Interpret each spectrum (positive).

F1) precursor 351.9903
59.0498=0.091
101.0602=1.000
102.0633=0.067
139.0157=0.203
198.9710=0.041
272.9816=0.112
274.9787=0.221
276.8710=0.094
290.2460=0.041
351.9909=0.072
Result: By mass alone: 101.0602 C5H9O2+, 59.0498 C3H7O+. RT 3.6 min.

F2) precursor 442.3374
57.0343=0.050 <C3H5O+>
59.0500=1.000 <C3H7O+>
117.0913=0.296 <C6H13O2+>
175.1329=0.068 <C9H19O3+>
Result: Likely PPG (7), CC(O)COC(C)COC(C)COC(C)COC(C)COC(C)COC(C)CO (C21H44O8, [M+NH4]+). Likely class: Organooxygen compounds. RT 3.6 min.
Structure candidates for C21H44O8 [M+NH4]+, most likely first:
PPG (7), CC(O)COC(C)COC(C)COC(C)COC(C)COC(C)COC(C)CO: 0.85
CC(O)COCC(C)OCC(C)OCC(C)OCC(C)OCC(C)OCC(C)O: 0.03
not listed: 0.12

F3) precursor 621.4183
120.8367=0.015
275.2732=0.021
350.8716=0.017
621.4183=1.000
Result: The ion is C30H62NaO11+. Another ion of the same compound would help confirm this. RT 3.5 min.

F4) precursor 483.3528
57.0344=0.088 <C3H5O+>
59.0499=1.000 <C3H7O+>
101.0601=0.232 <C5H9O2+>
117.0912=0.282 <C6H13O2+>
Result: [M+H]+ of C24H50O9; best candidate, uncertain: PPG (8), CC(O)COC(C)COC(C)COC(C)COC(C)COC(C)COC(C)COC(C)CO. Likely class: Organooxygen compounds. RT 3.6 min.
Structure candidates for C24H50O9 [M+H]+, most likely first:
PPG (8), CC(O)COC(C)COC(C)COC(C)COC(C)COC(C)COC(C)COC(C)CO: 0.58
not listed: 0.42

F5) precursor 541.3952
57.0342=0.120 <C3H5O+>
59.0499=1.000 <C3H7O+>
99.0446=0.049 <C5H7O2+>
101.0601=0.187 <C5H9O2+>
117.0913=0.211 <C6H13O2+>
Result: Likely PPG (9), CC(O)COC(C)COC(C)COC(C)COC(C)COC(C)COC(C)COC(C)COC(C)CO (C27H56O10, [M+H]+). Likely class: Organooxygen compounds. RT 3.4 min.
Structure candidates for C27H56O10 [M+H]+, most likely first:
PPG (9), CC(O)COC(C)COC(C)COC(C)COC(C)COC(C)COC(C)COC(C)COC(C)CO: 0.71
not listed: 0.29

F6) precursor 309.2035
57.0343=0.079 <C3H5O+>
59.0499=1.000 <C3H7O+>
117.0913=0.142 <C6H13O2+>
309.2054=0.107 <C16H30NaO4+ precursor>
Result: Tentative composition C16H30NaO4+. The call may need more than this one scan. RT 3.5 min.
Structure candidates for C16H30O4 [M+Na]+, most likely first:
2,2,4-Trimethyl-1,3-pentadienol diisobutyrate, CC(C)C(=O)OCC(C)(C)C(OC(=O)C(C)C)C(C)C: 0.43
(3-butanoyloxy-2,2,4-trimethylpentyl) butanoate, CCCC(=O)OCC(C)(C)C(OC(=O)CCC)C(C)C: 0.04
2,4,4-trimethylpentane-1,3-diyl bis(2-methylpropanoate), CC(C)C(=O)OCC(C)C(OC(=O)C(C)C)C(C)(C)C: 0.04
not listed: 0.49

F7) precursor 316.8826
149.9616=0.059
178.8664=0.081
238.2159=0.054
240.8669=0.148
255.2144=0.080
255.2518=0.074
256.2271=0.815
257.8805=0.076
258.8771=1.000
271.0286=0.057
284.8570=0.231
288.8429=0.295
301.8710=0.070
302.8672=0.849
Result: Likely inorganic or metal-containing ion. RT 3.4 min.

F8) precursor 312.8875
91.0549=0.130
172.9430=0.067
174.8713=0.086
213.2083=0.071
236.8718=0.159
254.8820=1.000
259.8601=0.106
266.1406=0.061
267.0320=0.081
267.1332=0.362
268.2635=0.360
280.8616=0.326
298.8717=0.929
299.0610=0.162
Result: Neutral losses: CH4O to 280.8616. By mass alone: 91.0549 C7H7+. RT 3.7 min.

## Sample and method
Sample origin: Vulcanidas insolatus
Mass spectrometer: Q Exactive
Study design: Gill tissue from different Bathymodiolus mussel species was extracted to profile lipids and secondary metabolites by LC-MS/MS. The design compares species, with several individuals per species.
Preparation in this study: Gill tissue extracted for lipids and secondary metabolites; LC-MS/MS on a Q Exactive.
Material: gill tissue
Data set: Bathymodiolus comp
Accession: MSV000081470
